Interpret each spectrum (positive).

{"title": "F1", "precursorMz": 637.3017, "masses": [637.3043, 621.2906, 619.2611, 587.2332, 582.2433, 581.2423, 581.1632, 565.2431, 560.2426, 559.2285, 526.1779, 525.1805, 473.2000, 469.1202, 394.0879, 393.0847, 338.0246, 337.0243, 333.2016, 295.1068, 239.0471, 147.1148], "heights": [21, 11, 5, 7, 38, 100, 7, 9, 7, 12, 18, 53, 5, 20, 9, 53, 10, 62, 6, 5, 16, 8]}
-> Best ion formula, uncertain: C33H51O8P2+. Retention time: 11.8 min.
Possible structures for C33H50O8P2 [M+H]+ (probability): CC(C)(C)c1ccc(OP2(=O)OCC3(CO2)COP(=O)(Oc2ccc(C(C)(C)C)cc2C(C)(C)C)OC3)c(C(C)(C)C)c1, p=47% | not listed, p=53%
Assigned peaks: 637.3043 C33H51O8P2+ precursor | 581.2423 C29H43O8P2+ (loss of C4H8) | 525.1805 C25H35O8P2+ (loss of C8H16) | 473.2000 C26H35O4P2+ (loss of C7H16O4) | 393.0847 C15H23O8P2+ | 338.0246 C18H12O3P2+• | 295.1068 C8H25O7P2+ | 239.0471 C11H12O4P+

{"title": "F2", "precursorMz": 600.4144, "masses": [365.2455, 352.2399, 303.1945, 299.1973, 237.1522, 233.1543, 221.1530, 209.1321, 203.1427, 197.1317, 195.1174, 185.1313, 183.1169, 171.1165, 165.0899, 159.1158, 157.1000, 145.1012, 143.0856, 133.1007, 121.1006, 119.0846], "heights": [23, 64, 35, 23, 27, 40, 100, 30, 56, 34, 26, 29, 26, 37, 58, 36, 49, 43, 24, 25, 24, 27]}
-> By mass alone: 171.1165 C13H15+, 159.1158 C12H15+, 157.1000 C12H13+, 145.1012 C11H13+, 143.0856 C11H11+, 133.1007 C10H13+, 121.1006 C9H13+, 119.0846 C9H11+. Retention time: 11.3 min.

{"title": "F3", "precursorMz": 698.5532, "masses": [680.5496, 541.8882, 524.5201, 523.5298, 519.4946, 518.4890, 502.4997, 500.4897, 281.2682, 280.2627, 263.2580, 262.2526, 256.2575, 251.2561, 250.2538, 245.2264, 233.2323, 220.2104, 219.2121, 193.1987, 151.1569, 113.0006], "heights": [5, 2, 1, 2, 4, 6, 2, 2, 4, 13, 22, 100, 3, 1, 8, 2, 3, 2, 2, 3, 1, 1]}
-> A weak lead: HexCer 34:2;O2, C40H75NO8, [M+H]+. This scan alone may not settle the call. Retention time: 13.9 min.
Assigned peaks: 518.4890 C34H64NO2+ (loss of C6H12O6) | 280.2627 C18H34NO+ | 262.2526 C18H32N+

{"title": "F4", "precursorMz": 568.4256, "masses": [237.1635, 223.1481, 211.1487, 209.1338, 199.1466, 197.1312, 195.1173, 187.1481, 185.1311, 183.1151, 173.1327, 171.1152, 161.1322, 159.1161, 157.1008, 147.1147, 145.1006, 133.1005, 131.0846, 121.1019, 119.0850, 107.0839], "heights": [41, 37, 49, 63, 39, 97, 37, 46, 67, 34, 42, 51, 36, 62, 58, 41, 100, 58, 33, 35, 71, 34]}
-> By mass alone: 173.1327 C13H17+, 161.1322 C12H17+, 159.1161 C12H15+, 157.1008 C12H13+, 145.1006 C11H13+, 133.1005 C10H13+, 131.0846 C10H11+, 119.0850 C9H11+. Retention time: 14.4 min.

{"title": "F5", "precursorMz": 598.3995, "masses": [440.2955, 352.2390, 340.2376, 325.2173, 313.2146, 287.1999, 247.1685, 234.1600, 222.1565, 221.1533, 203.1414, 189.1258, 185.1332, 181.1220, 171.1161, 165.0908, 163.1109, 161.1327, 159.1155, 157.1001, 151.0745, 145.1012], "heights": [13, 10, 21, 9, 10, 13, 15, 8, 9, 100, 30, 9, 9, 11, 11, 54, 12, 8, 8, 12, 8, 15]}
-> By mass alone: 171.1161 C13H15+, 161.1327 C12H17+, 159.1155 C12H15+, 157.1001 C12H13+, 145.1012 C11H13+. Retention time: 13.2 min.

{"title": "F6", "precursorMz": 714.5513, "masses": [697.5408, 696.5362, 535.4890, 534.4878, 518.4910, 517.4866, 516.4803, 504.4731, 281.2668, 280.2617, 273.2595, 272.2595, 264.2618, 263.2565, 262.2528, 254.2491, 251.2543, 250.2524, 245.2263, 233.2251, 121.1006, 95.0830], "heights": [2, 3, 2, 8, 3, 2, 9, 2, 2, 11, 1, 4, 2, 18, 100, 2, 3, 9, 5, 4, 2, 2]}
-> Ion C40H76NO9+, likely [M+H]+ of C40H75NO9; structure open. Retention time: 13.4 min.
Assigned peaks: 534.4878 C34H64NO3+ (loss of C6H12O6) | 280.2617 C18H34NO+ | 262.2528 C18H32N+ | 250.2524 C17H32N+ | 245.2263 C18H29+

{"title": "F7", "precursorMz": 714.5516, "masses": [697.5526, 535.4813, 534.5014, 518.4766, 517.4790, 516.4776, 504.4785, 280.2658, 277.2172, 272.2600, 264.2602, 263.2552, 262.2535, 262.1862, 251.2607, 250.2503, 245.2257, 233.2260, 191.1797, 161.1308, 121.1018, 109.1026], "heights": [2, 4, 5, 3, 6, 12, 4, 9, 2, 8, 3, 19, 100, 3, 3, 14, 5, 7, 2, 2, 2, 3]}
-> Ion C40H76NO9+, likely [M+H]+ of C40H75NO9; structure open. Retention time: 13.3 min.
Assigned peaks: 534.5014 C38H64N+ (loss of C2H12O9) | 516.4776 C34H62NO2+ (loss of C6H14O7) | 504.4785 C33H62NO2+ | 262.2535 C18H32N+ | 245.2257 C18H29+ | 233.2260 C17H29+

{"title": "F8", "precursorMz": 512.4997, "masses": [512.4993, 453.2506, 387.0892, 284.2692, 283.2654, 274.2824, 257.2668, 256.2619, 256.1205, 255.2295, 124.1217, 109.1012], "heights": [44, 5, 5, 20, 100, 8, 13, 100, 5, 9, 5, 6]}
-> The ion is C32H66NO3+. This scan alone may not settle the call. Retention time: 12.3 min.

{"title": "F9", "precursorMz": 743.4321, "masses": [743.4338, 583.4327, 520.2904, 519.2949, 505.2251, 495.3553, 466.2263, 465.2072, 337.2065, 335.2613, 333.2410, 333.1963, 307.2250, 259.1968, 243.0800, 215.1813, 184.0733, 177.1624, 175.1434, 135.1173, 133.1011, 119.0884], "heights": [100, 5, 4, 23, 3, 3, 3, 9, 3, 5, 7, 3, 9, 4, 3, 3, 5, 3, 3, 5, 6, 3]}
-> By mass alone: 135.1173 C10H15+, 133.1011 C10H13+. Retention time: 10.7 min.

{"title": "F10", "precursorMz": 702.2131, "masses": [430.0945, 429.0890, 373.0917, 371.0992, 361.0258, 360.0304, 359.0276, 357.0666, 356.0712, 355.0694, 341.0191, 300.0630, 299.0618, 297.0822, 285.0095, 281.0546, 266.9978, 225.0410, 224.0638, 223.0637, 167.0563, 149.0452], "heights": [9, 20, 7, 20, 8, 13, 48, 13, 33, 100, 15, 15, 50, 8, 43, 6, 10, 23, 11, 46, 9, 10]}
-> Reads as siloxane background ion. Retention time: 14.7 min.

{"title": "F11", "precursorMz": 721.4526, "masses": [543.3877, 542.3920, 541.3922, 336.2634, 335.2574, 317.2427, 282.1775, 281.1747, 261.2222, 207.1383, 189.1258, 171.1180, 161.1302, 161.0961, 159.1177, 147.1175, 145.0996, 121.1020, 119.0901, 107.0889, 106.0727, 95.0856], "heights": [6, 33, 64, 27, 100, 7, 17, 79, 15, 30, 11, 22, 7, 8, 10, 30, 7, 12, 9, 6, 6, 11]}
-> Neutral losses: C6H12O6 to 541.3922. By mass alone: 95.0856 C7H11+. Retention time: 10.7 min.

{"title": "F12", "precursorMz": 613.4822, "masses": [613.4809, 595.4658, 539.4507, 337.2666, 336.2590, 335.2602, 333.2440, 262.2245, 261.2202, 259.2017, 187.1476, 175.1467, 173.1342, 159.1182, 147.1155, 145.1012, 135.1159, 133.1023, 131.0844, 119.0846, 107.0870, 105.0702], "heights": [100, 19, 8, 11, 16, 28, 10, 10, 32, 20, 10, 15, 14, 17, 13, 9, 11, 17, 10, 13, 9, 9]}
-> The ion is C39H65O5+. This scan alone may not settle the call. Retention time: 14.2 min.

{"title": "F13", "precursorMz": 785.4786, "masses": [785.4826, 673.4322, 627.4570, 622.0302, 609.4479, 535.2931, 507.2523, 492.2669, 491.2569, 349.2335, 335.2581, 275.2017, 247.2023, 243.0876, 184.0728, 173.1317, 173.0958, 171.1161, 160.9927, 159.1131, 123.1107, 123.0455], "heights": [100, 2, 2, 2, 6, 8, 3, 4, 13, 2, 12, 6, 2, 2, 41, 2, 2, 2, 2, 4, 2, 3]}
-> Neutral losses: C6H8O6 to 609.4479. By mass alone: 173.1317 C13H17+, 171.1161 C13H15+. Retention time: 11.0 min.

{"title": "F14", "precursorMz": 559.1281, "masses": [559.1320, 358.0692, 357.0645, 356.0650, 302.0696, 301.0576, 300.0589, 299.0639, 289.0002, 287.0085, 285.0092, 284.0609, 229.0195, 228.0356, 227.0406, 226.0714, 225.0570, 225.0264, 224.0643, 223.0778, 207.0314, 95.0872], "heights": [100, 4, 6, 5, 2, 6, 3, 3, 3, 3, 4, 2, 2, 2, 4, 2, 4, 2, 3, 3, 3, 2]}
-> Reads as siloxane background ion. This scan alone may not settle the call. Retention time: 12.1 min.

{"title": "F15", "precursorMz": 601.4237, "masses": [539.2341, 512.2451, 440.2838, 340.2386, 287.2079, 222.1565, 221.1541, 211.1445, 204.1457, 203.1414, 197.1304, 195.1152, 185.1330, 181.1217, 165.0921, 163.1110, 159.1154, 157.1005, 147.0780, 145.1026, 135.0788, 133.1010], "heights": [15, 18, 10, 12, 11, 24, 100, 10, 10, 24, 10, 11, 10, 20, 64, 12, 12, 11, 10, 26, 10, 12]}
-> The ion is C40H57O4+. This scan alone may not settle the call. Retention time: 12.8 min.

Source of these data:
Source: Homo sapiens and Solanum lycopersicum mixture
Instrument: maXis
Preparation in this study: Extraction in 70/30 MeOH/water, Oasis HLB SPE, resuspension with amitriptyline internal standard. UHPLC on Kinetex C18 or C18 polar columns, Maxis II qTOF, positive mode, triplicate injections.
Run details: material: mixture of human serum (NIST SRM 1950), human fecal extracts and tomato seedling extract; serum percent: 25; extract: 70/30 methanol/water, SPE Oasis HLB
Data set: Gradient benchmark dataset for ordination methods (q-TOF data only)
